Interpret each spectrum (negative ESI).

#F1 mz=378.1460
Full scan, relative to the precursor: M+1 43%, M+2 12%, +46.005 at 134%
80.9637 33 HO3S-
130.0894 100
146.8665 33
155.0647 67 C7H11N2S-
178.0900 33 C7H16NO2S-
180.0568 67 C11H6N3-
201.0415 33
222.0777 33 C11H12NO4-
259.1491 33
307.1041 33
Identity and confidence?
Ion formula probably C18H24N3O4S-. Another ion of the same compound would help confirm this. Estimated probability 0.57. RT 3.6 min.

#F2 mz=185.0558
41.9985 25 CNO-
61.9881 50
74.0238 100 C2H4NO2-
84.0433 50
99.9224 25
116.9284 75
142.9224 25
Which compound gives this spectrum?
Ion formula C7H9N2O4-; adduct and structure open. This scan alone may not settle the call. Estimated probability 0.96. RT 3.8 min.

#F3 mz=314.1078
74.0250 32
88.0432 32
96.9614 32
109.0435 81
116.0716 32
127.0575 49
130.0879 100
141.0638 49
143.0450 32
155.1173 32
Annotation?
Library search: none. No formula scored well. By mass alone: 143.0450 C5H7N2O3-, 116.0716 C5H10NO2-, 74.0250 C2H4NO2-. Often a marker: 74.0250 (glycinate); isomers are possible. RT 3.8 min.

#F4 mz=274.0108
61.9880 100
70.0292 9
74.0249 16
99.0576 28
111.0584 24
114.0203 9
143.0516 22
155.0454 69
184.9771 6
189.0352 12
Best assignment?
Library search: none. No formula scored well. By mass alone: 114.0203 C4H4NO3-, 74.0249 C2H4NO2-, 70.0292 C3H4NO-. Often a marker: 74.0249 (glycinate); isomers are possible. RT 3.9 min.

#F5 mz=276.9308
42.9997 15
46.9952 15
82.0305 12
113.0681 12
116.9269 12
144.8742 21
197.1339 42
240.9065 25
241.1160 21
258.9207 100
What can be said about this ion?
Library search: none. No formula scored well. Losses from the precursor: H2O to 258.9207. The spectrum may be mixed. RT 3.8 min.

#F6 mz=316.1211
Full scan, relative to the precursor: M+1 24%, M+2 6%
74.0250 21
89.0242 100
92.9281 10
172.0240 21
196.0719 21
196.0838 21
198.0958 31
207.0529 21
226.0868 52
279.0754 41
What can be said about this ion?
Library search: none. No formula scored well. By mass alone: 89.0242 C3H5O3-, 74.0250 C2H4NO2-. Often a marker: 89.0242 (lactate), 74.0250 (glycinate); isomers are possible. RT 3.8 min.

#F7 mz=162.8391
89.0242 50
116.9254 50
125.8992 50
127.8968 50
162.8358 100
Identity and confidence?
Reads as inorganic or metal-containing ion. Estimated probability 0.65. RT 3.8 min.

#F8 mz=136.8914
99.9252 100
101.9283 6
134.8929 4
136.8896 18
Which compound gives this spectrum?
Reads as inorganic or metal-containing ion. Estimated probability 0.80. RT 3.8 min.

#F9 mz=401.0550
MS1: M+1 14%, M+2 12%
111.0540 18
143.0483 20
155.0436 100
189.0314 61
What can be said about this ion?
Ion formula probably C23H14O5P-. May be an in-source fragment. Much of the strong signal is not assigned to this ion. RT 3.9 min.

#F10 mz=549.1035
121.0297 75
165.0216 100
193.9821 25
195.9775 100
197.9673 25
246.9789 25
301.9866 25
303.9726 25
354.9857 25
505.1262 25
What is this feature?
Reads as inorganic or metal-containing ion. Estimated probability 0.65. The spectrum may be mixed. RT 3.5 min.

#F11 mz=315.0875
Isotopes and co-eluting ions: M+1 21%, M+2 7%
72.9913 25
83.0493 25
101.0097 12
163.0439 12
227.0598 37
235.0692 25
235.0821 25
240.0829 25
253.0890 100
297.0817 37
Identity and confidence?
Ion formula probably C17H15O6-. This scan alone may not settle the call. Much of the strong signal is not assigned to this ion. RT 3.7 min.

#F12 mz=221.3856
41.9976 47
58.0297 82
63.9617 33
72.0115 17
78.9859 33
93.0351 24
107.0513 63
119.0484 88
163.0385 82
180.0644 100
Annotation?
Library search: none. No formula scored well. The spectrum may be mixed. RT 3.8 min.

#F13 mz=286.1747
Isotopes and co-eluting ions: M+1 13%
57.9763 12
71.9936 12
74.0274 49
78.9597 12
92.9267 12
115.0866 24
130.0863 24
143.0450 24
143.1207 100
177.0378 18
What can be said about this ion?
Ion formula probably C13H24N3O4-. This spectrum alone may not be enough to confirm it. Much of the strong signal is not assigned to this ion. RT 3.8 min.

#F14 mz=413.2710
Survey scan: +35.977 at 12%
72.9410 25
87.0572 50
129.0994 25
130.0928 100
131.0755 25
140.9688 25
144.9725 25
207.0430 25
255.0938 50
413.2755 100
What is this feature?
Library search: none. No formula scored well. By mass alone: 87.0572 C3H7N2O-. RT 3.7 min.

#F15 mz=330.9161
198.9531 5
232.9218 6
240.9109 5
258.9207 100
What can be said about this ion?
Reads as inorganic or metal-containing ion. Estimated probability 0.80. RT 3.8 min.

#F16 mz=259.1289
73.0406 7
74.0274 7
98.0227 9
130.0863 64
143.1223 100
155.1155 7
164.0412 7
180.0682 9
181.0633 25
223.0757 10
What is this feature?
Ion formula probably C11H19N2O5-. Much of the strong signal is not assigned to this ion. RT 3.8 min.

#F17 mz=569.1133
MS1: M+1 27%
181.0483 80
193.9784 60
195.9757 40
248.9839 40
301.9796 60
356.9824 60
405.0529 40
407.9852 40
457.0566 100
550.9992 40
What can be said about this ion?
Reads as inorganic or metal-containing ion. Estimated probability 0.65. RT 3.7 min.

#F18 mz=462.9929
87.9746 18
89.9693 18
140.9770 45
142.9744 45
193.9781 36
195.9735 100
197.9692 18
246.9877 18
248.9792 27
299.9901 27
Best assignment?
Reads as inorganic or metal-containing ion. Estimated probability 0.65. The spectrum may be mixed. RT 3.5 min.

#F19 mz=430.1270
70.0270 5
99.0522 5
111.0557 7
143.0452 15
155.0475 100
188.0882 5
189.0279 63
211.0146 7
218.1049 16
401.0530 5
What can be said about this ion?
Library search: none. Candidate ion formulas, none certain: C17H24N3O8S-, score 0.08. By mass alone: 143.0452 C5H7N2O3-. RT 3.9 min.

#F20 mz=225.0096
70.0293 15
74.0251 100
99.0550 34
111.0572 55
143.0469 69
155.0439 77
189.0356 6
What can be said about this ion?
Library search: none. No formula scored well. By mass alone: 70.0293 C3H4NO-. RT 3.9 min.

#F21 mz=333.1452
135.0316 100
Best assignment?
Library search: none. Candidate ion formulas, none certain: C17H21N2O5-, score 0.57. If right, neutral C17H22N2O5, [M-H]-. RT 3.5 min.

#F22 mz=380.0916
72.0078 40 C2H2NO2-
163.0349 20
180.0549 20
180.0643 40
181.0499 20 C9H9O4-
192.0650 100 C10H10NO3-
238.0687 60
282.0927 20 C14H17ClNO3- loss of C4H2O3
282.1021 40
344.1125 80 C18H18NO6- loss of HCl
Identity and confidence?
Ion formula probably C18H19ClNO6-. Another ion of the same compound would help confirm this. Estimated probability 0.81. RT 3.6 min.

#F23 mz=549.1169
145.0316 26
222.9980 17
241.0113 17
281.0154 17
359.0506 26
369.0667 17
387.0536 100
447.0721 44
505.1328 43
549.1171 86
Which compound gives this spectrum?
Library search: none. Candidate ion formulas, none certain: C24H25N2O11S-, score 0.10. RT 3.7 min.

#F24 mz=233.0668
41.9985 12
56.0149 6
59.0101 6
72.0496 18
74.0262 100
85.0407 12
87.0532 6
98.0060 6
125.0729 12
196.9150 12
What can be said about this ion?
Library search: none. No formula scored well. By mass alone: 125.0729 C6H9N2O-, 85.0407 C3H5N2O-, 56.0149 C2H2NO-. RT 3.8 min.

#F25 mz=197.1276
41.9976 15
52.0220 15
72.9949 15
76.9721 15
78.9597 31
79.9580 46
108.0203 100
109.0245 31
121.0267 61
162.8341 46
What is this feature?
Ion formula C10H17N2O2-; adduct and structure open. May be an in-source fragment. Much of the strong signal is not assigned to this ion. The spectrum may be mixed. RT 3.8 min.

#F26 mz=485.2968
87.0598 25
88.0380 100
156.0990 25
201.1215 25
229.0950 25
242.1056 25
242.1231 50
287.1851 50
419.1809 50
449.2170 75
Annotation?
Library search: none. No formula scored well. RT 3.7 min.

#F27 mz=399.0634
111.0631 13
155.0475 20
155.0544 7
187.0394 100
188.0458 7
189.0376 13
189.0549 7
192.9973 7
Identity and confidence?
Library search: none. Candidate ion formulas, none certain: C17H14F3N2O4S-, score 0.09. RT 3.9 min.

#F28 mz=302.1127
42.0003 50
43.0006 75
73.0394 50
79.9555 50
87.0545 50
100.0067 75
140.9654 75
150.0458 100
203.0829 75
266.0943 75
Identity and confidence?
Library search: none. No formula scored well. By mass alone: 73.0394 C2H5N2O-. RT 3.8 min.

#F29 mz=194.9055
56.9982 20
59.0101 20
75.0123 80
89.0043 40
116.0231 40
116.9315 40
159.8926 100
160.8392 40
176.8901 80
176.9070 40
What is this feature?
Reads as inorganic or metal-containing ion. This scan alone may not settle the call. Estimated probability 0.78. The spectrum may be mixed. RT 3.8 min.

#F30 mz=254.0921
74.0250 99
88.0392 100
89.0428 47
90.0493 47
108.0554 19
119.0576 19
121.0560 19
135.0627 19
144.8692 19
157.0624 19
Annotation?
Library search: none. No formula scored well. By mass alone: 88.0392 C3H6NO2-, 74.0250 C2H4NO2-. Often a marker: 74.0250 (glycinate); isomers are possible. RT 3.8 min.

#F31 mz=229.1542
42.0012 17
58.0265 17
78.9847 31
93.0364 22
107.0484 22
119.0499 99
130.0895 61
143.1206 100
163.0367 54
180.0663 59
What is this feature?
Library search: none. No formula scored well. The spectrum may be mixed. RT 3.8 min.

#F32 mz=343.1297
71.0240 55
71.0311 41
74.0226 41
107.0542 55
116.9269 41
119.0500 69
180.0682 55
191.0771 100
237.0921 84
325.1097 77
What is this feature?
Ion formula C18H19N2O5-; adduct and structure open. Much of the strong signal is not assigned to this ion. RT 3.8 min.

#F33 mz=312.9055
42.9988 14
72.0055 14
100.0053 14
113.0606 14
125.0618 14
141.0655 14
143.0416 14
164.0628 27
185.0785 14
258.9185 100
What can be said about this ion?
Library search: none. No formula scored well. By mass alone: 100.0053 C3H2NO3-. RT 3.8 min.

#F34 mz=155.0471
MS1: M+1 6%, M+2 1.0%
40.0181 16 C2H2N-
42.0012 41
59.0143 100 C2H3O2- loss of C4H4N2O
67.0341 8
76.9684 8
93.0445 8 C5H5N2- loss of CH2O3
111.0185 33 C4H3N2O2- loss of C2H4O
Identity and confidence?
Ion formula probably C6H7N2O3-. This scan alone may not settle the call. Estimated probability 0.72. RT 3.8 min.

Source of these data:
Organism or sample type: Homo sapiens
Mass spectrometer: ABI Sciex 6600 TripleTOF
This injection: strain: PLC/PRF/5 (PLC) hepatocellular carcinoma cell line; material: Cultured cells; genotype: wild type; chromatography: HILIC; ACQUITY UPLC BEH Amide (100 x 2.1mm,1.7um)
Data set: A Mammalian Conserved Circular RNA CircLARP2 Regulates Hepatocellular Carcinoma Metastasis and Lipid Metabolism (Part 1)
